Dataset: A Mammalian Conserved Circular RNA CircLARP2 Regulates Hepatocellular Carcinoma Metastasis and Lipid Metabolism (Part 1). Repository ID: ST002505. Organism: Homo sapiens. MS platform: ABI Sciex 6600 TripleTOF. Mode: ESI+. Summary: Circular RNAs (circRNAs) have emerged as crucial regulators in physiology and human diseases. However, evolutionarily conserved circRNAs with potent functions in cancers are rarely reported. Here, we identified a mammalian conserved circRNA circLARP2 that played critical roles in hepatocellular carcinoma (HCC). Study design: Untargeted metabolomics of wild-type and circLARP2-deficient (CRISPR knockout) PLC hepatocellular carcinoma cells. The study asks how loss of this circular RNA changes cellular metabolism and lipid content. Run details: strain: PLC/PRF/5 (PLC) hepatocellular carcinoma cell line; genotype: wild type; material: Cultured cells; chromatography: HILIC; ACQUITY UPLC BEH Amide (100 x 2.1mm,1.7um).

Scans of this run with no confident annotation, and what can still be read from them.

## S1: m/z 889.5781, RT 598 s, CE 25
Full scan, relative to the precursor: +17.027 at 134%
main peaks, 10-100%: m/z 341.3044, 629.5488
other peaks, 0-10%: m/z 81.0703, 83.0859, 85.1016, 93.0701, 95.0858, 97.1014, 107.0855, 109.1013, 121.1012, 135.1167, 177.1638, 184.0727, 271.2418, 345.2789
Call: Tentatively the lipid PI 38:3 (C47H85O13P, [M+H]+).
Annotated peaks: 81.0703: C6H9+; 83.0859: C6H11+; 93.0701: C7H9+; 95.0858: C7H11+; 109.1013: C8H13+; 121.1012: C9H13+; 271.2418: C20H31+; 341.3044: C21H41O3+; 629.5488: C41H73O4+

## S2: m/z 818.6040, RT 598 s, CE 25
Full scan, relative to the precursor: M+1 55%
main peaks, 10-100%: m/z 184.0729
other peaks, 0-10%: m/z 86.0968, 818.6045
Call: Likely formula C48H84NO7P ([M+H]+, ion C48H85NO7P+). Class: Glycerophospholipids.
Annotated peaks: 184.0729: C5H15NO4P+; 818.6045: precursor

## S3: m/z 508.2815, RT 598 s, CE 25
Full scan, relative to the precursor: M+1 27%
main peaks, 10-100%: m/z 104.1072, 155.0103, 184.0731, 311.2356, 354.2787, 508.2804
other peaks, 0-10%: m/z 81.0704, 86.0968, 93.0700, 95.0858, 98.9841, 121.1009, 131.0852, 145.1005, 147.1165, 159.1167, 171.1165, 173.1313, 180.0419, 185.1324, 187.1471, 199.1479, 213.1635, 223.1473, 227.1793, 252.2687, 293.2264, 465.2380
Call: Likely the lipid LPE 22:6 (C27H44NO7P, [M+H-H2O]+).
Annotated peaks: 81.0704: C6H9+; 86.0968: C5H12N+; 93.0700: C7H9+; 95.0858: C7H11+; 98.9841: H4O4P+; 104.1072: C5H14NO+; 121.1009: C9H13+; 131.0852: C10H11+; 145.1005: C11H13+; 147.1165: C11H15+; 155.0103: C3H8O5P+; 159.1167: C12H15+; 171.1165: C13H15+; 180.0419: C5H11NO4P+; 184.0731: C5H15NO4P+; 185.1324: C14H17+; 199.1479: C15H19+; 213.1635: C16H21+; 227.1793: C17H23+; 252.2687: C17H34N+; 293.2264: C22H29+; 311.2356: C15H36O4P+ (loss of C12H7NO2); 354.2787: C24H36NO+ (loss of C3H7O5P); 508.2804: precursor

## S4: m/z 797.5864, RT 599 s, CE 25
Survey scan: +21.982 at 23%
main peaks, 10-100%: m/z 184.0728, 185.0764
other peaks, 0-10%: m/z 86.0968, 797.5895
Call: Best ion formula, uncertain: C45H83NO8P+.

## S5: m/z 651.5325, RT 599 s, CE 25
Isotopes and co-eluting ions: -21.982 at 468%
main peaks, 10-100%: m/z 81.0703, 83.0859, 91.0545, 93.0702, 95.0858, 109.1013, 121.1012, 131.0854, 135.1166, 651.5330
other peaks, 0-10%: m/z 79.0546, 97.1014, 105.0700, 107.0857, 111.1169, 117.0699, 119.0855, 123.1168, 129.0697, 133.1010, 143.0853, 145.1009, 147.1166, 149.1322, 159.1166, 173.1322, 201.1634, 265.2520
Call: Best ion formula, uncertain: C43H71O4+.
Annotated peaks: 79.0546: C6H7+; 81.0703: C6H9+; 83.0859: C6H11+; 91.0545: C7H7+; 93.0702: C7H9+; 95.0858: C7H11+; 97.1014: C7H13+; 105.0700: C8H9+; 107.0857: C8H11+; 109.1013: C8H13+; 111.1169: C8H15+; 117.0699: C9H9+; 119.0855: C9H11+; 121.1012: C9H13+; 123.1168: C9H15+; 129.0697: C10H9+; 131.0854: C10H11+; 133.1010: C10H13+; 135.1166: C10H15+; 143.0853: C11H11+; 145.1009: C11H13+; 147.1166: C11H15+; 149.1322: C11H17+; 159.1166: C12H15+; 173.1322: C13H17+; 201.1634: C15H21+; 265.2520: C18H33O+; 651.5330: precursor

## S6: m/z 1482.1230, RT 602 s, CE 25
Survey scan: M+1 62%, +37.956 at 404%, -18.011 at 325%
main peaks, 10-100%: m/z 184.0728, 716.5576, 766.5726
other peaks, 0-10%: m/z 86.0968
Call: Best ion formula, uncertain: C82H160N2NaO14P2+.

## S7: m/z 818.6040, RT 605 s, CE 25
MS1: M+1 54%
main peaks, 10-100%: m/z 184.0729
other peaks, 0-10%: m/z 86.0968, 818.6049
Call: Likely formula C48H84NO7P ([M+H]+, ion C48H85NO7P+). Class: Glycerophospholipids.
Annotated peaks: 184.0729: C5H15NO4P+; 818.6049: precursor

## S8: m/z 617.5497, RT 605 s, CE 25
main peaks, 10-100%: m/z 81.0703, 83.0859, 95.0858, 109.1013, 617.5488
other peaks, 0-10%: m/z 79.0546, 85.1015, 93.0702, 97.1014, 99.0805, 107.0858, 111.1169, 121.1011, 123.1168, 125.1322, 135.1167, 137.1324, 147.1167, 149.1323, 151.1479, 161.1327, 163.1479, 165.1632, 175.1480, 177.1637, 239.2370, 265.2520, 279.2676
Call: Best ion formula, uncertain: C40H73O4+.
Annotated peaks: 79.0546: C6H7+; 81.0703: C6H9+; 83.0859: C6H11+; 85.1015: C6H13+; 93.0702: C7H9+; 95.0858: C7H11+; 97.1014: C7H13+; 99.0805: C6H11O+; 107.0858: C8H11+; 109.1013: C8H13+; 111.1169: C8H15+; 121.1011: C9H13+; 123.1168: C9H15+; 125.1322: C9H17+; 135.1167: C10H15+; 137.1324: C10H17+; 147.1167: C11H15+; 149.1323: C11H17+; 151.1479: C11H19+; 161.1327: C12H17+; 163.1479: C12H19+; 165.1632: C12H21+; 175.1480: C13H19+; 177.1637: C13H21+; 239.2370: C16H31O+; 265.2520: C18H33O+; 279.2676: C19H35O+; 617.5488: precursor

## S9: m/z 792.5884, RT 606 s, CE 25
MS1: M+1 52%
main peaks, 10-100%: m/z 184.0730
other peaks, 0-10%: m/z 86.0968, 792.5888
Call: Likely the lipid PC O-38:6 (C46H82NO7P, [M+H]+).
Annotated peaks: 86.0968: C5H12N+; 184.0730: C5H15NO4P+; 792.5888: precursor

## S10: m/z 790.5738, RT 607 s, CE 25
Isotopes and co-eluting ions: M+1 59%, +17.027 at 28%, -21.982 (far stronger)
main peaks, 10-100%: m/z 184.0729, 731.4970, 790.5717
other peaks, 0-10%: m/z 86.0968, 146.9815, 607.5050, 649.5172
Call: Best ion formula, uncertain: C44H82NNaO7P+. Class: Glycerophospholipids.
Annotated peaks: 86.0968: C5H12N+; 146.9815: C2H5NaO4P+; 731.4970: C41H73NaO7P+ (loss of C3H9N); 790.5717: precursor

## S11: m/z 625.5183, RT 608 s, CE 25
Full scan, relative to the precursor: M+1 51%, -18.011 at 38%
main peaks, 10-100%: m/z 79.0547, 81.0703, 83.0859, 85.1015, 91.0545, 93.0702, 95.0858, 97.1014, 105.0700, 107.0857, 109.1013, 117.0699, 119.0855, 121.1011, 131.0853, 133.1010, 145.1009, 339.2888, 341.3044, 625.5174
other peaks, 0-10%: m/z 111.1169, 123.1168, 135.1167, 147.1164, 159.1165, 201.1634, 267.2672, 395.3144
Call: Best ion formula, uncertain: C41H69O4+.
Annotated peaks: 79.0547: C6H7+; 81.0703: C6H9+; 83.0859: C6H11+; 85.1015: C6H13+; 91.0545: C7H7+; 93.0702: C7H9+; 95.0858: C7H11+; 97.1014: C7H13+; 105.0700: C8H9+; 107.0857: C8H11+; 109.1013: C8H13+; 111.1169: C8H15+; 117.0699: C9H9+; 119.0855: C9H11+; 121.1011: C9H13+; 123.1168: C9H15+; 131.0853: C10H11+; 133.1010: C10H13+; 135.1167: C10H15+; 145.1009: C11H13+; 147.1164: C11H15+; 159.1165: C12H15+; 201.1634: C15H21+; 339.2888: C21H39O3+; 341.3044: C21H41O3+; 625.5174: precursor

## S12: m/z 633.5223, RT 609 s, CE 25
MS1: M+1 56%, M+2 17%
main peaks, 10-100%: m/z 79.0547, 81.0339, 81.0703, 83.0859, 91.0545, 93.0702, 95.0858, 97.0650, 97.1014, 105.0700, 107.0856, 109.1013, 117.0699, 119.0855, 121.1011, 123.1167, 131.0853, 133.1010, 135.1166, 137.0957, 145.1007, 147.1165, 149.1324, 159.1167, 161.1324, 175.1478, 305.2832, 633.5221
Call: Best ion formula, uncertain: C43H69O3+.
Annotated peaks: 79.0547: C6H7+; 81.0339: C5H5O+; 81.0703: C6H9+; 83.0859: C6H11+; 91.0545: C7H7+; 93.0702: C7H9+; 95.0858: C7H11+; 97.0650: C6H9O+; 97.1014: C7H13+; 105.0700: C8H9+; 107.0856: C8H11+; 109.1013: C8H13+; 117.0699: C9H9+; 119.0855: C9H11+; 121.1011: C9H13+; 123.1167: C9H15+; 131.0853: C10H11+; 133.1010: C10H13+; 135.1166: C10H15+; 137.0957: C9H13O+; 145.1007: C11H13+; 147.1165: C11H15+; 149.1324: C11H17+; 159.1167: C12H15+; 161.1324: C12H17+; 175.1478: C13H19+; 305.2832: C21H37O+; 633.5221: precursor

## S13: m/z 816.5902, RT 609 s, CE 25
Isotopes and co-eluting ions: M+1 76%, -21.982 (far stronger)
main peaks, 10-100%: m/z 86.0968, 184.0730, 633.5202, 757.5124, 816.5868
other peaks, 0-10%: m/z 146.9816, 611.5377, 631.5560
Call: Best ion formula, uncertain: C46H84NNaO7P+. Class: Glycerophospholipids.
Annotated peaks: 86.0968: C5H12N+; 146.9816: C2H5NaO4P+; 816.5868: precursor

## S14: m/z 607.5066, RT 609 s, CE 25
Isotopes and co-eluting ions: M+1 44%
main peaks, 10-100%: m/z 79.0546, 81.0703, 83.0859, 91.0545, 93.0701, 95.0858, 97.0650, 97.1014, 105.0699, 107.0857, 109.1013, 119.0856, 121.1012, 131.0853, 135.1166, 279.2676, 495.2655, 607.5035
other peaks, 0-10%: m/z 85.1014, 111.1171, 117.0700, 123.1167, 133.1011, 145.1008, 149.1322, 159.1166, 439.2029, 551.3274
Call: Best ion formula, uncertain: C41H67O3+.
Annotated peaks: 79.0546: C6H7+; 81.0703: C6H9+; 83.0859: C6H11+; 85.1014: C6H13+; 91.0545: C7H7+; 93.0701: C7H9+; 95.0858: C7H11+; 97.0650: C6H9O+; 97.1014: C7H13+; 105.0699: C8H9+; 107.0857: C8H11+; 109.1013: C8H13+; 111.1171: C8H15+; 117.0700: C9H9+; 119.0856: C9H11+; 121.1012: C9H13+; 123.1167: C9H15+; 131.0853: C10H11+; 133.1011: C10H13+; 135.1166: C10H15+; 145.1008: C11H13+; 149.1322: C11H17+; 159.1166: C12H15+; 279.2676: C19H35O+; 607.5035: precursor

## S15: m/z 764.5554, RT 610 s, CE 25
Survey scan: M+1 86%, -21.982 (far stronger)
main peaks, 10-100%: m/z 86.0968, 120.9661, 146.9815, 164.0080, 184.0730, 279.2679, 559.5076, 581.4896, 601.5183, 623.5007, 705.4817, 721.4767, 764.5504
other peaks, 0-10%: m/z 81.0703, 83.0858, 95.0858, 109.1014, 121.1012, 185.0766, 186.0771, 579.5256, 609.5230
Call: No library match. Formula: undetermined. Low-mass fragments fit 95.0858 C7H11+, 86.0968 C5H12N+, 81.0703 C6H9+.

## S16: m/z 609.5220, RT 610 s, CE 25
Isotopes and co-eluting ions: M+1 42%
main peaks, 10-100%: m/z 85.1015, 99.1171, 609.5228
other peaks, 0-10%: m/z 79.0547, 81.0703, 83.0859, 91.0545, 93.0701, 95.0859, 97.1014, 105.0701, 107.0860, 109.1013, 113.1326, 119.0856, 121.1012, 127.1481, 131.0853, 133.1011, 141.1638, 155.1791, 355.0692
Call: Best ion formula, uncertain: C41H69O3+. This ion alone may not settle the call.
Annotated peaks: 81.0703: C6H9+; 83.0859: C6H11+; 85.1015: C6H13+; 93.0701: C7H9+; 95.0859: C7H11+; 99.1171: C7H15+; 113.1326: C8H17+; 127.1481: C9H19+; 141.1638: C10H21+; 155.1791: C11H23+; 609.5228: precursor

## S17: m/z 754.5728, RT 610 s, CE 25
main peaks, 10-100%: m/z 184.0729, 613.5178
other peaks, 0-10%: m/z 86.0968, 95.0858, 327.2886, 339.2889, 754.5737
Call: Best ion formula, uncertain: C43H81NO7P+. The spectrum may be mixed.
Annotated peaks: 86.0968: C5H12N+; 184.0729: C5H15NO4P+; 327.2886: C20H39O3+; 339.2889: C21H39O3+; 613.5178: C40H69O4+ (loss of C3H12NO3P); 754.5737: precursor

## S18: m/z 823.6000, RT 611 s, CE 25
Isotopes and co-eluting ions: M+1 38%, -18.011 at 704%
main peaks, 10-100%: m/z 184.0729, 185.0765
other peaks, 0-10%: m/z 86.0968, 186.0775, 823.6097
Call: Best ion formula, uncertain: C47H85NO8P+.

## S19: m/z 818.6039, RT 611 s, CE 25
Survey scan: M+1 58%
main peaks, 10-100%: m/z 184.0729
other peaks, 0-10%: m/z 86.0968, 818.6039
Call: Likely formula C48H84NO7P ([M+H]+, ion C48H85NO7P+). Class: Glycerophospholipids.
Annotated peaks: 184.0729: C5H15NO4P+; 818.6039: precursor
